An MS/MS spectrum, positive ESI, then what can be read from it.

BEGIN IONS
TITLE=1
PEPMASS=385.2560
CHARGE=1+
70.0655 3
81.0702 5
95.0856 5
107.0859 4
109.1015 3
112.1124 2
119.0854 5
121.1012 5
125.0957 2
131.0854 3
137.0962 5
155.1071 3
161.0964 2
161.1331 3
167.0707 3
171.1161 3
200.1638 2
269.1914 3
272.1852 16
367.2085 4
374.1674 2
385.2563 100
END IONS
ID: Low-mass fragments fit 171.1161 C13H15+, 167.0707 C9H11O3+, 161.1331 C12H17+, 155.1071 C9H15O2+, 137.0962 C9H13O+, 131.0854 C10H11+, 121.1012 C9H13+, 119.0854 C9H11+, 112.1124 C7H14N+, 109.1015 C8H13+, 107.0859 C8H11+, 95.0856 C7H11+, 81.0702 C6H9+, 70.0655 C4H8N+. Formula: undetermined. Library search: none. Retention time: 4.2 min.

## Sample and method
Source: Mus musculus
Mass spectrometer: Q Exactive
Treatment: BBS (control)
Time: necropsy
Latitude and longitude as deposited: 42.06 N, 87.67 W
Material: stool
Extract: methanol-water (1:1)
Method: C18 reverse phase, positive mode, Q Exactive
Strain: C57BL/6N
Sleep: ad libitum
Dataset: ONR Primary - Stool
